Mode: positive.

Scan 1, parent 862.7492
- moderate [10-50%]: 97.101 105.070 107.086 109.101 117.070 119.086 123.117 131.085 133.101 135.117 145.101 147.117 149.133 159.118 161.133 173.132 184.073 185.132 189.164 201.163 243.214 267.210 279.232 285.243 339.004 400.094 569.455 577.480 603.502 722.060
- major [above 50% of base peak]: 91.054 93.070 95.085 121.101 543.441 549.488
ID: Tentative composition C53H100NO7+. The spectrum may be mixed. Observed at 19.4 min. Energy setting: 30.
Peak formulas, by exact mass: 91.054 C7H7+; 93.070 C7H9+; 95.085 C7H11+; 97.101 C7H13+; 105.070 C8H9+; 107.086 C8H11+; 109.101 C8H13+; 117.070 C9H9+; 119.086 C9H11+; 121.101 C9H13+; 123.117 C9H15+; 131.085 C10H11+; 133.101 C10H13+; 135.117 C10H15+; 145.101 C11H13+; 147.117 C11H15+; 149.133 C11H17+; 161.133 C12H17+; 173.132 C13H17+; 184.073 C9H12O4+•; 185.132 C14H17+; 189.164 C14H21+; 201.163 C15H21+; 267.210 C20H27+; 279.232 C18H31O2+; 285.243 C17H33O3+; 549.488 C35H65O4+

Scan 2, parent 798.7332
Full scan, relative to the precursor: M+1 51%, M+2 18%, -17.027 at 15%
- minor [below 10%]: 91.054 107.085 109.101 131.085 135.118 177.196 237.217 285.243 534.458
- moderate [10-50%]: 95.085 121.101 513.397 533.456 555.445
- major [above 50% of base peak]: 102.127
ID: Fragments with one fitting formula: 131.085 C10H11+, 121.101 C9H13+, 109.101 C8H13+, 107.085 C8H11+, 102.127 C6H16N+, 95.085 C7H11+, 91.054 C7H7+. Observed at 19.3 min. Energy setting: 30.

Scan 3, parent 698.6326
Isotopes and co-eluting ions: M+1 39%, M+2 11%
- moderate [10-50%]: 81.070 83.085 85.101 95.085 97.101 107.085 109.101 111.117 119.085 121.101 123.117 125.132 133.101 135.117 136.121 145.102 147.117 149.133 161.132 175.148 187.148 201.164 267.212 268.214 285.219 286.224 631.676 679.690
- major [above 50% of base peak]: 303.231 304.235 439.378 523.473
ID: Fragments with one fitting formula: 161.132 C12H17+, 135.117 C10H15+, 133.101 C10H13+, 125.132 C9H17+, 123.117 C9H15+, 121.101 C9H13+, 119.085 C9H11+, 109.101 C8H13+, 107.085 C8H11+, 97.101 C7H13+, 95.085 C7H11+, 85.101 C6H13+, 83.085 C6H11+, 81.070 C6H9+. Observed at 19.4 min. Energy setting: 30.

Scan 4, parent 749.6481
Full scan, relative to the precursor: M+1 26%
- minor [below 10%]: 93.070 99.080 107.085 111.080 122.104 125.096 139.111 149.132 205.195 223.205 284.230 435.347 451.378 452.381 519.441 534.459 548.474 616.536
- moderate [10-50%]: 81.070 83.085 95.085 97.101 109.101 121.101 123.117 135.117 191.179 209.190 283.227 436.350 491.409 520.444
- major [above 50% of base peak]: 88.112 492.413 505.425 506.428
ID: The ion is C46H86NO6+. Likely class: Glycerolipids. What was isolated is the M+1 isotope of that ion. (p = 0.97). Observed at 19.3 min. Energy setting: 30.

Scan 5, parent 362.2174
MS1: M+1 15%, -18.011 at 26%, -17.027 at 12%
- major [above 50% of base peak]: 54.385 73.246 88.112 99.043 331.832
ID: Tentative composition C17H32NO7+. This scan alone may not settle the call. Much of the strong signal is not assigned to this ion. Observed at 19.4 min. Energy setting: 30.

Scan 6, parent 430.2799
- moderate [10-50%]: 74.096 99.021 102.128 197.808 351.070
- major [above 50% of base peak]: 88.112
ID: Ranked ion formulas (unconfirmed): C22H40NO7+, score 0.55. Fragments with one fitting formula: 102.128 C6H16N+, 88.112 C5H14N+, 74.096 C4H12N+. The spectrum may be mixed. Observed at 19.4 min. Energy setting: 30.

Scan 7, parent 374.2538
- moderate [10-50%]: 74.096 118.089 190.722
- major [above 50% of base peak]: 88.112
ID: Tentative composition C19H36NO6+. This scan alone may not settle the call. (p = 0.84) The spectrum may be mixed. Observed at 19.4 min. Energy setting: 30.
Peak formulas, by exact mass: 74.096 C4H12N+; 88.112 C5H14N+

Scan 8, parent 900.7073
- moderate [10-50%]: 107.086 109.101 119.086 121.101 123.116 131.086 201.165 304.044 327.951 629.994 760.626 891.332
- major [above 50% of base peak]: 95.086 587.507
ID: Tentative composition C58H94NO6+. (p = 0.69) The spectrum may be mixed. Observed at 19.3 min. Energy setting: 30.
Peak formulas, by exact mass: 95.086 C7H11+; 107.086 C8H11+; 109.101 C8H13+; 119.086 C9H11+; 121.101 C9H13+; 123.116 C9H15+; 131.086 C10H11+; 587.507 C41H65NO+•

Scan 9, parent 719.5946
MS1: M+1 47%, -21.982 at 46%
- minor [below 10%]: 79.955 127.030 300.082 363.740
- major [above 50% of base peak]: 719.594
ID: Tentative composition C46H80NaO4+. This ion alone may not settle the call. Observed at 19.3 min. Energy setting: 30.

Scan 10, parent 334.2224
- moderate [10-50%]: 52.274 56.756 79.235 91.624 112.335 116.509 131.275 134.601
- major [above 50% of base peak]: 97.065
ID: Tentative composition C16H32NO6+. This scan alone may not settle the call. Much of the strong signal is not assigned to this ion. The spectrum may be mixed. Observed at 19.3 min. Energy setting: 30.

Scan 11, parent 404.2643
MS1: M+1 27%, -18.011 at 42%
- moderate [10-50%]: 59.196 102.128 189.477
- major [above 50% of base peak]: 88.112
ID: Tentative composition C20H38NO7+. This scan alone may not settle the call. (p = 0.84). Observed at 19.4 min. Energy setting: 30.
Peak formulas, by exact mass: 88.112 C5H14N+; 102.128 C6H16N+

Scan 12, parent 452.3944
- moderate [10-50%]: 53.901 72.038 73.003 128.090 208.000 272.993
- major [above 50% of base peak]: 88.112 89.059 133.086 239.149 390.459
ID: Tentative composition C24H54NO6+. (p = 0.52) The spectrum may be mixed. Observed at 19.4 min. Energy setting: 30.
Peak formulas, by exact mass: 239.149 C10H23O6+

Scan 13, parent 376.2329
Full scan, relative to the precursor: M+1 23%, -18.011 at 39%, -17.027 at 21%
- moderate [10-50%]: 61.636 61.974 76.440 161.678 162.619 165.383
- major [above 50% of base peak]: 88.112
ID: Tentative composition C18H34NO7+. This scan alone may not settle the call. Much of the strong signal is not assigned to this ion. Observed at 19.4 min. Energy setting: 30.

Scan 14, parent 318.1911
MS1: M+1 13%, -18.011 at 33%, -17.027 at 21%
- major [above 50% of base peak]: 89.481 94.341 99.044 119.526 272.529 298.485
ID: Tentative composition C15H28NO6+. This scan alone may not settle the call. Much of the strong signal is not assigned to this ion. Observed at 19.4 min. Energy setting: 30.

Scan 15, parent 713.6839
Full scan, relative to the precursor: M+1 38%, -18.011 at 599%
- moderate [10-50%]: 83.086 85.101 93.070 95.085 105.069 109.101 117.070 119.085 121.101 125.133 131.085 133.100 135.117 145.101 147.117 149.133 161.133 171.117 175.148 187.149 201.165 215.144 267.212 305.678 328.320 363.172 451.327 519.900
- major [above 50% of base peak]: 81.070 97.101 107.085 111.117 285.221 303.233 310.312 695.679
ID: Likely the lipid Cer 44:0;O4 (C44H89NO5, [M+H]+). What was isolated is the M+1 isotope of that ion. (p = 0.82). Observed at 19.4 min. Energy setting: 30.

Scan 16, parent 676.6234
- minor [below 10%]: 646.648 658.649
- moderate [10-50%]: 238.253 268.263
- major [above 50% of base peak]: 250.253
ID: Tentatively the lipid Cer 43:3;O3 (C43H81NO4, [M+H]+). (p = 0.51) The spectrum may be mixed. Observed at 19.4 min. Energy setting: 30.
Peak formulas, by exact mass: 238.253 C16H32N+; 250.253 C17H32N+; 268.263 C17H34NO+

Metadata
Instrument: Thermo Orbitrap ID-X Tribrid
Run type: pooled QC
Method: positive mode lipidomics, C18
Sample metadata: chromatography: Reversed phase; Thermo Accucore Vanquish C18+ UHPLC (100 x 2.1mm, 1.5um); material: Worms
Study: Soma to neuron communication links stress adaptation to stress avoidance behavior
